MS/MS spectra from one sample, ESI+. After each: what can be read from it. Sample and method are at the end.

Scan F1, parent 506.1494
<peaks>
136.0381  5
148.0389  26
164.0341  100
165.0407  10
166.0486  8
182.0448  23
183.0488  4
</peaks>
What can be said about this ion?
[M+H]+ of C20H27NO14; probably DIBOA + O-Hex-Hex, O=C1C(OC2OC(CO)C(OC3OC(CO)C(O)C(O)C3O)C(O)C2O)Oc2ccccc2N1O or a near isomer. Likely class: Benzoxazines. It comes off at 1.8 min.
Structure candidates for C20H27NO14 [M+H]+, most likely first: 18% DIBOA + O-Hex-Hex, O=C1C(OC2OC(CO)C(OC3OC(CO)C(O)C(O)C3O)C(O)C2O)Oc2ccccc2N1O | 4% O=C1C(OC2OC(COC3OC(CO)C(O)C(O)C3O)C(O)C(O)C2O)Oc2ccccc2N1O (in silico) | 78% not listed
Fragment ions: 148.0389 C8H6NO2+ | 164.0341 C8H6NO3+ | 165.0407 C5H9O6+ | 182.0448 C8H8NO4+

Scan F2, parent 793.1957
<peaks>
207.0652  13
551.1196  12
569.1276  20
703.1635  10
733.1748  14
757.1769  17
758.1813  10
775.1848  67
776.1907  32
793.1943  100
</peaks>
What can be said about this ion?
[M+Na]+ of C37H38O18; a weak lead is COc1cc(C=CC(=O)OC2C(c3c(O)c(C4OC(CO)C(O)C(O)C4O)c4oc(-c5ccc(O)cc5)cc(=O)c4c3O)OCC(O)C2O)cc(OC)c1O or something close to it. Likely class: Flavonoids. It comes off at 3.9 min.
Fragment ions: 207.0652 C11H11O4+ | 733.1748 C35H34NaO16+ (C2H4O2 lost) | 775.1848 C37H36NaO17+ (H2O lost) | 793.1943 C37H38NaO18+ precursor

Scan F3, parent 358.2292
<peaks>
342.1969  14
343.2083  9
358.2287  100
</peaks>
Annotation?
The ion is C24H28N3+. It comes off at 6.1 min.
Structure candidates for C24H28N3 [M]+, most likely first: 18% CNc1ccc(C(=C2C=CC(=[N+](C)C)C=C2)c2ccc(N(C)C)cc2)cc1 | 82% not listed
Fragment ions: 342.1969 C23H24N3+ (CH4 lost) | 358.2287 C24H28N3+ precursor

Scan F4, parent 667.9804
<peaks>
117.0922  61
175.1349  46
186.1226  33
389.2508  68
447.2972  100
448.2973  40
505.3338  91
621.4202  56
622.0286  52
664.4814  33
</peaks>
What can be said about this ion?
Low-mass fragments fit 117.0922 C6H13O2+. It comes off at 9.3 min.

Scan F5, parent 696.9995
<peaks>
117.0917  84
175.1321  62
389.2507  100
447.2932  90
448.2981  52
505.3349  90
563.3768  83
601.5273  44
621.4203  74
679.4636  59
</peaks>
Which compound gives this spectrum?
Low-mass fragments fit 117.0917 C6H13O2+. It comes off at 9.5 min.

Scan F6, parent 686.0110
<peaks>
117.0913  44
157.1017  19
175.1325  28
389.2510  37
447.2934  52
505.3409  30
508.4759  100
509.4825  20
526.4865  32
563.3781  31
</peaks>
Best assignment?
Low-mass fragments fit 157.1017 C12H13+. It comes off at 9.5 min.

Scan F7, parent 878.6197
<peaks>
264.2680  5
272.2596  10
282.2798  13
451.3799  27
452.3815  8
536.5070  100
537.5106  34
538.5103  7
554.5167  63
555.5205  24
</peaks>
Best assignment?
Tentatively the lipid Hex2Cer 34:1;O3 (C46H87NO14, [M+H]+). It comes off at 9.8 min.
Fragment ions: 264.2680 C18H34N+ | 272.2596 C16H34NO2+ | 282.2798 C18H36NO+ | 451.3799 C28H51O4+ | 536.5070 C34H66NO3+ | 554.5167 C34H68NO4+

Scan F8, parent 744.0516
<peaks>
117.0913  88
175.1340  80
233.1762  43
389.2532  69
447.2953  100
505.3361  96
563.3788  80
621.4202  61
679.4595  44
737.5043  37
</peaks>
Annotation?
Not annotated. It comes off at 9.9 min.

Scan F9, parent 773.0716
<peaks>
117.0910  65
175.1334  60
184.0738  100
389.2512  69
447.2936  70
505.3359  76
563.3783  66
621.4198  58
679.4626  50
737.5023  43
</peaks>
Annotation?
Unassigned. It comes off at 10.1 min.

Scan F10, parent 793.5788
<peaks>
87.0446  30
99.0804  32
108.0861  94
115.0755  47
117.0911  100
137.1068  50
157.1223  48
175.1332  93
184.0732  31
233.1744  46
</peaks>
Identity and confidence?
Low-mass fragments fit 87.0446 C4H7O2+. It comes off at 10.3 min.

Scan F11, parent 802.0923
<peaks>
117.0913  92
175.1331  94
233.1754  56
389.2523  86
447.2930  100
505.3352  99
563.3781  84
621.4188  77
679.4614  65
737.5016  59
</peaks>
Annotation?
Not annotated. It comes off at 10.3 min.

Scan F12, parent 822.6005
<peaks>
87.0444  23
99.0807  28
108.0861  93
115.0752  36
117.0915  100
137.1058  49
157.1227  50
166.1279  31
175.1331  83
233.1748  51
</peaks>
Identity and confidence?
Ion formula probably C47H85NO8P+. This scan alone may not settle the call. It comes off at 10.4 min.
Fragment ions: 87.0444 C4H7O2+ | 99.0807 C6H11O+ | 115.0752 C6H11O2+ | 117.0915 C6H13O2+ | 157.1227 C9H17O2+ | 175.1331 C9H19O3+ | 233.1748 C12H25O4+

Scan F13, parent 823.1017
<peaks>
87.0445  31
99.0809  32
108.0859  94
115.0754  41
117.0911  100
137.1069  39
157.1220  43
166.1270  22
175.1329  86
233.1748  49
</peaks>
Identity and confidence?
Low-mass fragments fit 137.1069 C8H13N2+, 87.0445 C4H7O2+. It comes off at 10.5 min.

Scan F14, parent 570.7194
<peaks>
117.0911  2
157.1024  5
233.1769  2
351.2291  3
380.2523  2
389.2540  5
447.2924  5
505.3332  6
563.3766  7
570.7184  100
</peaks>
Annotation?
Low-mass fragments fit 157.1024 C12H13+. It comes off at 10.5 min.

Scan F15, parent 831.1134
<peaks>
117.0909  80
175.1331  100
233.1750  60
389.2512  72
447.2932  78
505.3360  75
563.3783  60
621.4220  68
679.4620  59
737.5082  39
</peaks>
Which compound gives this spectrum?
No confident match or formula. It comes off at 10.6 min.

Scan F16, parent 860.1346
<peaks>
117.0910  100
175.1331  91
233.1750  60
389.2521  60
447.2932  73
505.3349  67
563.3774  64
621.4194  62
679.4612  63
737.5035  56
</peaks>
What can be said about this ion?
Unassigned. It comes off at 10.7 min.

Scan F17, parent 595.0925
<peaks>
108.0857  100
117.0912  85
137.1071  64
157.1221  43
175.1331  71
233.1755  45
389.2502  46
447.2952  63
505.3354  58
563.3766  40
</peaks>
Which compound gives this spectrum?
Low-mass fragments fit 137.1071 C8H13N2+. It comes off at 10.8 min.

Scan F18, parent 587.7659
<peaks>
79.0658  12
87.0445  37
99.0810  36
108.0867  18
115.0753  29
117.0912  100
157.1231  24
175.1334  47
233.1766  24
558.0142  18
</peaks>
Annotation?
Low-mass fragments fit 157.1231 C9H17O2+, 99.0810 C6H11O+, 87.0445 C4H7O2+. It comes off at 10.9 min.

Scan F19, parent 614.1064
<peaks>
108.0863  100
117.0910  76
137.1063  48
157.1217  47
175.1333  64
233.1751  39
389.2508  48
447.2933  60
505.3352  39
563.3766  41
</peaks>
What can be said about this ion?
Unassigned. It comes off at 11.0 min.

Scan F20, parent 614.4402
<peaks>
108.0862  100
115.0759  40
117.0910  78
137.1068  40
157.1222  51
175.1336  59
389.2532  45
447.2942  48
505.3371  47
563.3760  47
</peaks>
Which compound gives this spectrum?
Not annotated. It comes off at 11.1 min.

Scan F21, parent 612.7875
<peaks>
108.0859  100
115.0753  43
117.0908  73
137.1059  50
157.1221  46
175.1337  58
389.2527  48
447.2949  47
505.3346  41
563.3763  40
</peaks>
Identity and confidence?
No annotation. It comes off at 11.1 min.

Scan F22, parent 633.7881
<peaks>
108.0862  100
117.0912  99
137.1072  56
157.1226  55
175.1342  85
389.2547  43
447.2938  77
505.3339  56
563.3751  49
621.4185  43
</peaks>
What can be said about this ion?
Low-mass fragments fit 137.1072 C8H13N2+. It comes off at 11.3 min.

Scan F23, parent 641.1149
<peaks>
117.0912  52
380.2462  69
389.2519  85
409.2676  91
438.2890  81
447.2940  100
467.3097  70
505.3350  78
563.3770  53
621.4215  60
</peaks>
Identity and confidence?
Unassigned. It comes off at 11.4 min.

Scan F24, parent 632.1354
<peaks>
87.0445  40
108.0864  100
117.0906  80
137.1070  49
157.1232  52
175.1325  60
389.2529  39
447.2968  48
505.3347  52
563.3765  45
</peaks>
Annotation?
Low-mass fragments fit 157.1232 C9H17O2+, 137.1070 C8H13N2+, 87.0445 C4H7O2+. It comes off at 11.4 min.

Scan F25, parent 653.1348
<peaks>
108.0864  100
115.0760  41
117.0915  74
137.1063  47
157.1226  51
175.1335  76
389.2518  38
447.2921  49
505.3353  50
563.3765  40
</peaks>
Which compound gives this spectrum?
Low-mass fragments fit 115.0760 C6H11O2+. It comes off at 11.6 min.

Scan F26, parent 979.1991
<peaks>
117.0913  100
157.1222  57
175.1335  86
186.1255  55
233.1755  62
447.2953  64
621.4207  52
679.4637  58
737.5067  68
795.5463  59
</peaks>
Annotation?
No confident match or formula. It comes off at 11.6 min.

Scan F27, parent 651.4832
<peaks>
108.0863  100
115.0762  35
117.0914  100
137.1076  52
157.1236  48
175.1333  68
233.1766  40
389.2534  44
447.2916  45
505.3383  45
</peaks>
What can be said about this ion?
Low-mass fragments fit 157.1236 C9H17O2+, 137.1076 C8H13N2+, 115.0762 C6H11O2+. It comes off at 11.6 min.

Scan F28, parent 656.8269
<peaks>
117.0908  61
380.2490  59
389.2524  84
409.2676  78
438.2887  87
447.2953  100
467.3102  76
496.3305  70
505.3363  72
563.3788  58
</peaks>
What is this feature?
No confident match or formula. It comes off at 11.7 min.

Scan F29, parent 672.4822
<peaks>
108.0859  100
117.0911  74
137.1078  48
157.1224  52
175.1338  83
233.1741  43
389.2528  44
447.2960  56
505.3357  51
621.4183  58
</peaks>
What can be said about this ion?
Low-mass fragments fit 137.1078 C8H13N2+. It comes off at 11.9 min.

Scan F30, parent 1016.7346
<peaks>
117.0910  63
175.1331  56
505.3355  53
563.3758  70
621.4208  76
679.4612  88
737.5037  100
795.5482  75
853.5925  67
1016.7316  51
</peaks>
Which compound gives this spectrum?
Unassigned. It comes off at 11.9 min.

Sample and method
Source given for the study: food metagenome
Mass spectrometer: maXis
Extract: ethanol
Method: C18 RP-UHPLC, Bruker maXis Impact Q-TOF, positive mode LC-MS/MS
Material: food and beverage
Title: Global Foodomics dataset 3500
Tags: food
Accession: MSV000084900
